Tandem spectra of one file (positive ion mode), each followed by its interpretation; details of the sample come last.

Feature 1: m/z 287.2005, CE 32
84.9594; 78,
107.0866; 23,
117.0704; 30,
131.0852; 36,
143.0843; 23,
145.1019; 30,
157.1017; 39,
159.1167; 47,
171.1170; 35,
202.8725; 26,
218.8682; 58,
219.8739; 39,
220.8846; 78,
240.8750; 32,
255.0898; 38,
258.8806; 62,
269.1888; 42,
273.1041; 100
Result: Low-mass fragments fit 171.1170 C13H15+, 159.1167 C12H15+, 157.1017 C12H13+, 145.1019 C11H13+, 131.0852 C10H11+, 117.0704 C9H9+. No formula scored well. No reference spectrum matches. Retention 11.7 min.

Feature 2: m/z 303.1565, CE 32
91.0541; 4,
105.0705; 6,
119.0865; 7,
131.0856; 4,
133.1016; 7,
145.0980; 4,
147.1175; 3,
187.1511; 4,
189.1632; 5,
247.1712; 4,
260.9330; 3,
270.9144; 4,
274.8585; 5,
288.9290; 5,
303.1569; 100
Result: Tentative composition C16H24NaO4+. A better scan would help confirm this. Retention 11.7 min.
Peak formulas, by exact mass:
303.1569 C16H24NaO4+ precursor
189.1632 C14H21+
147.1175 C11H15+
133.1016 C10H13+
131.0856 C10H11+
119.0865 C9H11+
105.0705 C8H9+
91.0541 C7H7+

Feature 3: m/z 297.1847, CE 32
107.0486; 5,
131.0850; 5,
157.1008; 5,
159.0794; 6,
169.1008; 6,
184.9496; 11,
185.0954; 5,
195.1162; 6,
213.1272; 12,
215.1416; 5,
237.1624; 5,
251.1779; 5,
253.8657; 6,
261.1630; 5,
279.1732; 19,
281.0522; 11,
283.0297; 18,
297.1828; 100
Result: Losses from the precursor: H2O to 279.1732, 2 H2O to 261.1630. Low-mass fragments fit 169.1008 C13H13+, 157.1008 C12H13+, 131.0850 C10H11+. No formula scored well. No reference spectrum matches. Retention 11.7 min.

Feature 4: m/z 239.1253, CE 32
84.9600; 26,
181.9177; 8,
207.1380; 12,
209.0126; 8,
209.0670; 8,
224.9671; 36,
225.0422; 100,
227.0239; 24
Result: Reads as siloxane background ion. The spectrum may be mixed. Retention 11.7 min.

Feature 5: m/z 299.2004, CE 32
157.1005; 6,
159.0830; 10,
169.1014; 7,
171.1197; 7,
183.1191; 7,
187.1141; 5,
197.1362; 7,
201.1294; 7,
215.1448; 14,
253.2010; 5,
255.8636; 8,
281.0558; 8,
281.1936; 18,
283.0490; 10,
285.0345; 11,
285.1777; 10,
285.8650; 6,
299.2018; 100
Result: Tentative composition C20H27O2+. Retention 11.7 min.

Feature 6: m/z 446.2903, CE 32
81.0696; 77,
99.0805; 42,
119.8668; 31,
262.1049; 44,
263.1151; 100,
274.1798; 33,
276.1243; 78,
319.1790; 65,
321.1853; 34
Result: Tentative composition C26H40NO5+. A better scan would help confirm this. Retention 11.7 min.
Peak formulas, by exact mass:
319.1790 C18H25NO4+•
276.1243 C15H18NO4+
274.1798 C17H24NO2+
263.1151 C14H17NO4+•
99.0805 C6H11O+
81.0696 C6H9+

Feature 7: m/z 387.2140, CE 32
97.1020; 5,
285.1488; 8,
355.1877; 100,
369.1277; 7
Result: The ion is C21H32NaO5+. A better scan would help confirm this. Retention 11.7 min.
Peak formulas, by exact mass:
355.1877 C20H28NaO4+ (CH4O lost)
285.1488 C18H21O3+
97.1020 C7H13+

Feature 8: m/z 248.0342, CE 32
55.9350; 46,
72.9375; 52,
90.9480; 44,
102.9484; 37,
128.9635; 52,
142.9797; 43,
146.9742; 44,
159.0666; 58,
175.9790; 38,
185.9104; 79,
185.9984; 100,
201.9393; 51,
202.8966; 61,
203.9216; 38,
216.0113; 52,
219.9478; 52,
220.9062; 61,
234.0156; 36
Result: Reads as inorganic or metal-containing ion. Retention 11.7 min.

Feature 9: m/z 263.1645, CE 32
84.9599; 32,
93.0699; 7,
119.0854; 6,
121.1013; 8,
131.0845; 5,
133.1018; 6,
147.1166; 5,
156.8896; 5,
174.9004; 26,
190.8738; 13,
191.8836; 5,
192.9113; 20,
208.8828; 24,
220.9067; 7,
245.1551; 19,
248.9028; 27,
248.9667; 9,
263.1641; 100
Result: The ion is C16H23O3+. A better scan would help confirm this. Some main peaks are unassigned, so the spectrum may be mixed. The spectrum may be mixed. Retention 11.7 min.

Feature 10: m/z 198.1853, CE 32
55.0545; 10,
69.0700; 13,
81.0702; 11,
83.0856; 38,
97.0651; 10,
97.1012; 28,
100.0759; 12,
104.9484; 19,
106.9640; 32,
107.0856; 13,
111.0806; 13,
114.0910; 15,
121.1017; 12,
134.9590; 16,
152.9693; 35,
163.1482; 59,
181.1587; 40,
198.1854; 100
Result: Tentative composition C12H24NO+. Retention 11.7 min.
Peak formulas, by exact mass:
198.1854 C12H24NO+ precursor
181.1587 C12H21O+ (NH3 lost)
163.1482 C12H19+ (H2O + NH3 lost)
121.1017 C9H13+ (C3H11NO lost)
114.0910 C6H12NO+ (C6H12 lost)
111.0806 C7H11O+ (C5H13N lost)
107.0856 C8H11+ (C4H13NO lost)
100.0759 C5H10NO+ (C7H14 lost)
97.1012 C7H13+
97.0651 C6H9O+
83.0856 C6H11+
81.0702 C6H9+
69.0700 C5H9+
55.0545 C4H7+

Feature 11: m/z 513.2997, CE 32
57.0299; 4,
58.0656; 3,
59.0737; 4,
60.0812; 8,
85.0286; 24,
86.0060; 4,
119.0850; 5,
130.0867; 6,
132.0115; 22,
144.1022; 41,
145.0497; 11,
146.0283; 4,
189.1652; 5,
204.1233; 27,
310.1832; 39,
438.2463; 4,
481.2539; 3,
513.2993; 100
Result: Low-mass fragments fit 145.0497 C6H9O4+, 144.1022 C7H14NO2+, 130.0867 C6H12NO2+, 119.0850 C9H11+, 85.0286 C4H5O2+, 60.0812 C3H10N+, 58.0656 C3H8N+. Commonly read as 85.0286 (the acylcarnitine marker), though other structures fit. No formula scored well. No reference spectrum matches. Retention 11.7 min.

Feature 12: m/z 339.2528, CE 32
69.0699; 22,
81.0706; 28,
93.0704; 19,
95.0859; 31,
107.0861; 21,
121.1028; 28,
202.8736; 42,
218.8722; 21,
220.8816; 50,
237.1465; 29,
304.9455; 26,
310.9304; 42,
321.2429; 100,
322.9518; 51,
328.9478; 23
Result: The ion is C20H35O4+. A better scan would help confirm this. Retention 11.7 min.

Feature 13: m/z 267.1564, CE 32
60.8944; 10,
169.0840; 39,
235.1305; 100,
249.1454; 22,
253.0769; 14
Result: Likely formula C13H24O4 ([M+Na]+, ion C13H24NaO4+). The spectrum may be mixed. Retention 11.7 min.
Chance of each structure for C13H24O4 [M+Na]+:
Brassylic acid, O=C(O)CCCCCCCCCCCC(=O)O 0.17
something else 0.83
Peak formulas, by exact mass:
249.1454 C13H22NaO3+ (H2O lost)
235.1305 C12H20NaO3+ (CH4O lost)
169.0840 C7H14NaO3+ (C6H10O lost)

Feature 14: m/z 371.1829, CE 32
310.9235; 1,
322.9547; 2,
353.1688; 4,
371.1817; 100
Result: Tentative composition C20H28NaO5+. A better scan would help confirm this. Retention 11.8 min.

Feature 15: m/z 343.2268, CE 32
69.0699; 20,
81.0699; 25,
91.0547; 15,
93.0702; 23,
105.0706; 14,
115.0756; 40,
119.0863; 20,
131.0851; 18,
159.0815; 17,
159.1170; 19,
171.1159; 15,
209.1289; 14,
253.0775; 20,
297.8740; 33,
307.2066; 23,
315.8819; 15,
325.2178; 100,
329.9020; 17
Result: Low-mass fragments fit 159.1170 C12H15+, 131.0851 C10H11+, 115.0756 C6H11O2+, 93.0702 C7H9+, 91.0547 C7H7+, 81.0699 C6H9+, 69.0699 C5H9+. Commonly read as 91.0547 (benzyl or tropylium), though other structures fit. No formula scored well. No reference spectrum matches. The spectrum may be mixed. Retention 11.8 min.

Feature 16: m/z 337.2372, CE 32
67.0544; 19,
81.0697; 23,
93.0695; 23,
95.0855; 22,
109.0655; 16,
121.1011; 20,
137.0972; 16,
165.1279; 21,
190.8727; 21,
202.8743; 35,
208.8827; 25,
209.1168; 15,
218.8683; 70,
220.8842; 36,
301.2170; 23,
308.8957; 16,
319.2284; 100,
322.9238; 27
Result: Likely formula C20H32O4 ([M+H]+, ion C20H33O4+). Retention 11.8 min.

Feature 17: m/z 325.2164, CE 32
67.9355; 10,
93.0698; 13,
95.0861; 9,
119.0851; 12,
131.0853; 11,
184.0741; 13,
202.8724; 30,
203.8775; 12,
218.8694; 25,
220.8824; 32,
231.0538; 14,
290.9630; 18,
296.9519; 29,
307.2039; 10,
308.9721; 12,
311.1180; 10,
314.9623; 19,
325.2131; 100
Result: Low-mass fragments fit 131.0853 C10H11+, 119.0851 C9H11+, 95.0861 C7H11+, 93.0698 C7H9+. No formula scored well. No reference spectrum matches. The spectrum may be mixed. Retention 11.8 min.

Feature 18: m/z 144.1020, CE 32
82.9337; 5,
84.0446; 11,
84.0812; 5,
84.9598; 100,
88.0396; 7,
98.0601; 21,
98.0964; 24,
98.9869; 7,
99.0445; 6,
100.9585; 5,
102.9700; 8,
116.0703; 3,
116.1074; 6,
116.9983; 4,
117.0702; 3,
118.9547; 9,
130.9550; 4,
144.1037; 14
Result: The ion is C7H14NO2+. Retention 11.8 min.

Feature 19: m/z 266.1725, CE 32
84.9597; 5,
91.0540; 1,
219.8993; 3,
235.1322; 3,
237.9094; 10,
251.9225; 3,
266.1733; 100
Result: Reads as inorganic or metal-containing ion. A better scan would help confirm this. Retention 11.8 min.

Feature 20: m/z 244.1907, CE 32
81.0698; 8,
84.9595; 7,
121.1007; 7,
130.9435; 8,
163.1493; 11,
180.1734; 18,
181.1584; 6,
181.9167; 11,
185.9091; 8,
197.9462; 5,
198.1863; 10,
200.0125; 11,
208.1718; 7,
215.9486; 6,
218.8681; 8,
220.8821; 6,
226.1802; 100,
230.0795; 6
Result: Tentatively N-Undecanoylglycine, CCCCCCCCCCC(=O)NCC(=O)O or a related isomer (C13H25NO3, [M+H]+). Retention 11.8 min.
Chance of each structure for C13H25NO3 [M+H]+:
N-Undecanoylglycine, CCCCCCCCCCC(=O)NCC(=O)O 0.68
something else 0.32
Peak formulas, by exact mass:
226.1802 C13H24NO2+ (H2O lost)
198.1863 C12H24NO+ (CH2O2 lost)
181.1584 C12H21O+ (CH5NO2 lost)
121.1007 C9H13+
81.0698 C6H9+

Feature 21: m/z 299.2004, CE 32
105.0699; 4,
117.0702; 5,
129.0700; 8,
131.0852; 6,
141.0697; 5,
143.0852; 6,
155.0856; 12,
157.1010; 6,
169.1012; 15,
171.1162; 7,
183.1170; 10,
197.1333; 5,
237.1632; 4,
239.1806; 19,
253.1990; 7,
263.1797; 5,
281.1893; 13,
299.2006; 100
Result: Tentatively 15-deoxy-PGJ2, CCCCCC=CC=C1C(=O)C=CC1CC=CCCCC(=O)O (C20H28O3, [M+H-H2O]+). Retention 11.8 min.
Chance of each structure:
15-deoxy-PGJ2, CCCCCC=CC=C1C(=O)C=CC1CC=CCCCC(=O)O as [M+H-H2O]+ 0.51
Prostaglandin J2, CCCCCC(O)C=CC1C(=O)C=CC1CC=CCCCC(=O)O as [M+H-2H2O]+ 0.07
15-deoxy-Delta(12,14)-prostaglandin A2, CCCCCC=CC=C1C=CC(=O)C1CC=CCCCC(=O)O as [M+H-H2O]+ 0.05
CCCCCC=CC=C1C(=O)CCC1C=CC(O)CCCC(=O)O as [M+H-2H2O]+ 0.05
something else 0.32
Peak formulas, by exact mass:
299.2006 C20H27O2+ precursor
281.1893 C20H25O+ (H2O lost)
263.1797 C20H23+ (2 H2O lost)
239.1806 C18H23+ (C2H4O2 lost)
237.1632 C18H21+ (C2H6O2 lost)
197.1333 C15H17+
183.1170 C14H15+
171.1162 C13H15+
169.1012 C13H13+
157.1010 C12H13+
155.0856 C12H11+
143.0852 C11H11+
141.0697 C11H9+
131.0852 C10H11+
129.0700 C10H9+
117.0702 C9H9+
105.0699 C8H9+

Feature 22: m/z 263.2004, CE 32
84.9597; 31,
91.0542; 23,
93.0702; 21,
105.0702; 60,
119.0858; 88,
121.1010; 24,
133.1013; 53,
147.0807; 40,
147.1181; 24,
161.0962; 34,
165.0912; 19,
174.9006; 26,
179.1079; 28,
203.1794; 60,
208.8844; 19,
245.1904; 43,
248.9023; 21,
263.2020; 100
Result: A weak lead: FA 17:3;O, C17H28O3, [M+H-H2O]+. The spectrum may be mixed. Retention 11.8 min.
Peak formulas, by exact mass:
263.2020 C17H27O2+ precursor
245.1904 C17H25O+ (H2O lost)
203.1794 C15H23+ (C2H4O2 lost)
165.0912 C10H13O2+ (C7H14 lost)
161.0962 C11H13O+
147.0807 C10H11O+
133.1013 C10H13+
121.1010 C9H13+
119.0858 C9H11+
105.0702 C8H9+
93.0702 C7H9+
91.0542 C7H7+

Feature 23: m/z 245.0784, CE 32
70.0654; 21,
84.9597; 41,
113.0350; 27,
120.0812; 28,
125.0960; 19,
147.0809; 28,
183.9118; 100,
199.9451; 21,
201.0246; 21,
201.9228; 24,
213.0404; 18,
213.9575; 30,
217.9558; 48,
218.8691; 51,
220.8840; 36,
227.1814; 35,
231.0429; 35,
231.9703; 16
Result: Low-mass fragments fit 125.0960 C8H13O+, 113.0350 C4H5N2O2+, 70.0654 C4H8N+. Commonly read as 70.0654 (proline immonium), though other structures fit. No formula scored well. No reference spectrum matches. The spectrum may be mixed. Retention 11.8 min.

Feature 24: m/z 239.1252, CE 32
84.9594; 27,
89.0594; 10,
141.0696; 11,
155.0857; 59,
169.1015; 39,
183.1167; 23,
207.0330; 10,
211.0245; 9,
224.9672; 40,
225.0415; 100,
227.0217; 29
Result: Reads as siloxane background ion. A better scan would help confirm this. The spectrum may be mixed. Retention 11.8 min.

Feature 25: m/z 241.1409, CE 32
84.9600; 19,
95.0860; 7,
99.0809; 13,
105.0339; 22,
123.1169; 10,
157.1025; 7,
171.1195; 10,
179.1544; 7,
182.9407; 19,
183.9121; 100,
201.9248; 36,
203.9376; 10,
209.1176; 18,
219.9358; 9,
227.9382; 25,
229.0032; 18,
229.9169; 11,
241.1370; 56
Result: Low-mass fragments fit 99.0809 C6H11O+. No formula scored well. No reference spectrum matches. Retention 11.8 min.

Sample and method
Mass spectrometer: Thermo Q Exactive HF-X Orbitrap
Run details: run type: pooled QC; chromatography: Reversed phase; Acquity UPLC HSS T3 C18 (100 x 2.1mm, 1.8um); material: Seminal plasma
Study: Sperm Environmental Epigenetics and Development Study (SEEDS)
